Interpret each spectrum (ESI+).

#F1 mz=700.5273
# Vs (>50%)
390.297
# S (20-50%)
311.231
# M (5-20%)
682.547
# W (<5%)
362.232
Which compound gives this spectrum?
The ion is C39H75NO7P+. A better scan would help confirm this. Eluted at 20.4 min.

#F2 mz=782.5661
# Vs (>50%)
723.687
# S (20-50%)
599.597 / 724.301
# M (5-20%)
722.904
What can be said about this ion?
Tentative composition C42H82NNaO8P+. A better scan would help confirm this. Much of the strong signal is not assigned to this ion. Eluted at 20.5 min.

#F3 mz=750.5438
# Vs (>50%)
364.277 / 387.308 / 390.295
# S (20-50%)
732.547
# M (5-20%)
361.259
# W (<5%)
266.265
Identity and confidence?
The ion is C43H77NO7P+. A better scan would help confirm this. Eluted at 20.5 min.

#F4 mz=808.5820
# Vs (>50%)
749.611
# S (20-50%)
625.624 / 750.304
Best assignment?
Tentative composition C44H84NNaO8P+. A better scan would help confirm this. Eluted at 20.7 min.

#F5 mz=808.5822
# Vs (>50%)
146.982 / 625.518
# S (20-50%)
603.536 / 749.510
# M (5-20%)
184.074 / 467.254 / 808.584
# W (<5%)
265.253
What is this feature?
A weak lead: PC 36:2, C44H84NO8P, [M+Na]+. A better scan would help confirm this. Estimated probability 0.64. Eluted at 20.8 min.
Fragment ions: 146.982: C2H5NaO4P+; 265.253: C18H33O+; 467.254: C23H41NaO6P+; 603.536: C39H71O4+; 749.510: C41H75NaO8P+ (loss of C3H9N); 808.584: C44H84NNaO8P+ precursor

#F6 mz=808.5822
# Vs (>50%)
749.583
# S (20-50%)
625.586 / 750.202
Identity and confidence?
Tentative composition C44H84NNaO8P+. Estimated probability 0.62. Eluted at 20.8 min.
Fragment ions: 749.583: C43H83NaO6P+ (loss of CHNO2)

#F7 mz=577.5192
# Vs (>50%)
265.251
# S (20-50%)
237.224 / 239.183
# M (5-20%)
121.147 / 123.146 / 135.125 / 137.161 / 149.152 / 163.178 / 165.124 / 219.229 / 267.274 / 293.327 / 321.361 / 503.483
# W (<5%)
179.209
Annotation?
The ion is C37H69O4+. Much of the strong signal is not assigned to this ion. Eluted at 21.1 min.

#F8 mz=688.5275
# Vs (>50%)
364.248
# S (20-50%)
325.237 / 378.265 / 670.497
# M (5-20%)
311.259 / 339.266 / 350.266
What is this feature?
Tentative composition C38H75NO7P+. A better scan would help confirm this. Estimated probability 0.69. Eluted at 21.1 min.
Fragment ions: 311.259: C19H35O3+; 325.237: C19H33O4+; 339.266: C17H40O4P+; 364.248: C21H34NO4+; 378.265: C22H36NO4+

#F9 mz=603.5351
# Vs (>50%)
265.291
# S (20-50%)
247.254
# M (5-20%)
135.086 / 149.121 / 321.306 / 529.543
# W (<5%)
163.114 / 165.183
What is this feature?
Tentative composition C39H71O4+. Eluted at 21.2 min.

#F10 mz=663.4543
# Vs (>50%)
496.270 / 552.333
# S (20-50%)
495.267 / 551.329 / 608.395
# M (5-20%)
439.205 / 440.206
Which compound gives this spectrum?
[M+H]+ of C42H63O4P, probably Tris(2,4-di-tert-butylphenyl)phosphate, CC(C)(C)c1ccc(OP(=O)(Oc2ccc(C(C)(C)C)cc2C(C)(C)C)Oc2ccc(C(C)(C)C)cc2C(C)(C)C)c(C(C)(C)C)c1. Eluted at 21.3 min.

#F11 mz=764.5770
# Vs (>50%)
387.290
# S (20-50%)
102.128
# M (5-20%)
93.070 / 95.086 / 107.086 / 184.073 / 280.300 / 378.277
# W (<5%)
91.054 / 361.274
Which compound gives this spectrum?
By mass alone: 107.086 C8H11+, 102.128 C6H16N+, 95.086 C7H11+, 93.070 C7H9+. Eluted at 21.3 min.

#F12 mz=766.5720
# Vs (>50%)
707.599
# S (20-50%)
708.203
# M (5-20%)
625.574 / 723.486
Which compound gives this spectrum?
Tentative composition C44H81NO7P+. A better scan would help confirm this. Eluted at 21.4 min.

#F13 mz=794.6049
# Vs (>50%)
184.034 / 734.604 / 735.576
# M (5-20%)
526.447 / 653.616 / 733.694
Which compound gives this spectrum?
Tentative composition C46H85NO7P+. A better scan would help confirm this. Much of the strong signal is not assigned to this ion. Eluted at 21.7 min.

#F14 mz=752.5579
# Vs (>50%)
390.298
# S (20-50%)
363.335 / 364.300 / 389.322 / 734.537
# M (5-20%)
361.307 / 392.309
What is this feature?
Tentative composition C43H79NO7P+. Eluted at 21.7 min.

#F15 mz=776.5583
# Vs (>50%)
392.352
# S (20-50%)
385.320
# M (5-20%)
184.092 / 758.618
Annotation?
A weak lead: PE 40:5, C45H80NO8P, [M+H-H2O]+. Estimated probability 0.58. Eluted at 21.7 min.
Fragment ions: 392.352: C25H46NO2+

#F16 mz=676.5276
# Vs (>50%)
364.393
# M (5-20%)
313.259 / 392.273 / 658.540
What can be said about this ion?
Tentative composition C37H75NO7P+. A better scan would help confirm this. Estimated probability 0.80. Eluted at 21.8 min.
Fragment ions: 364.393: C25H50N+

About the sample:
Organism or sample type: Homo sapiens
Mass spectrometer: LTQ Orbitrap Velos
Sample: time: 48 h; treatment: viral protein NSP8 plasmid; material: cells; strain: HEK293T
Study: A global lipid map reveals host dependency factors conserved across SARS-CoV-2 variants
